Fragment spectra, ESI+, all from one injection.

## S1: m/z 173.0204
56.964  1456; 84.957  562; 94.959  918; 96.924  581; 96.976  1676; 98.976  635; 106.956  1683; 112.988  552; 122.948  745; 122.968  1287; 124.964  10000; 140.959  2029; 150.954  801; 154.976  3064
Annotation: Likely inorganic or metal-containing ion. A better scan would help confirm this. Eluted at 18.3 min.

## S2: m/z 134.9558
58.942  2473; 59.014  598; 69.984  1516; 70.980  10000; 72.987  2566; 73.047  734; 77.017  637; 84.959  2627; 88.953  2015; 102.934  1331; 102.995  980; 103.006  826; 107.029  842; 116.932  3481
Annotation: Likely inorganic or metal-containing ion. Eluted at 18.3 min.

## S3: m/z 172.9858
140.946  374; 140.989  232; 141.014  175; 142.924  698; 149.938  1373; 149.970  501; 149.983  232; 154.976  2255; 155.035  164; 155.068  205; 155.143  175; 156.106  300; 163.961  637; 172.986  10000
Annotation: Likely inorganic or metal-containing ion. A better scan would help confirm this. Eluted at 18.3 min.

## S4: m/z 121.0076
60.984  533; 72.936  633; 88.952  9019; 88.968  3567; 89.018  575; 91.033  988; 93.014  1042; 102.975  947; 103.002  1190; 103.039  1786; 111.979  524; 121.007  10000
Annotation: Likely inorganic or metal-containing ion. Eluted at 18.3 min.

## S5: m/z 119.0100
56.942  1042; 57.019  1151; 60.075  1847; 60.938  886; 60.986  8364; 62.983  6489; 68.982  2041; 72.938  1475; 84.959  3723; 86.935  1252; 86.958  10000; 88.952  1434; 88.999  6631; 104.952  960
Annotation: Likely inorganic or metal-containing ion. Eluted at 18.3 min.

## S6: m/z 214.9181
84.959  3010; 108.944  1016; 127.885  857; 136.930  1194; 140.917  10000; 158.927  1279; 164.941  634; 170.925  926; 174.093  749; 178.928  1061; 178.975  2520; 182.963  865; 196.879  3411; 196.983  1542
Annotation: Likely inorganic or metal-containing ion. Eluted at 18.4 min.

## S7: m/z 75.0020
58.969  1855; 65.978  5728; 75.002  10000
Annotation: Likely inorganic or metal-containing ion. A better scan would help confirm this. Eluted at 18.4 min.

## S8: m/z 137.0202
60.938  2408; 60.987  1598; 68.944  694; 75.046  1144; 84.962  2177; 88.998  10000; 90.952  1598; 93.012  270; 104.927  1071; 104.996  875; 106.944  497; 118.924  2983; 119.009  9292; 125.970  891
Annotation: Likely inorganic or metal-containing ion. Eluted at 18.4 min.

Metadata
Mass spectrometer: 6545 Q-TOF LC/MS
Run type: blank
Title: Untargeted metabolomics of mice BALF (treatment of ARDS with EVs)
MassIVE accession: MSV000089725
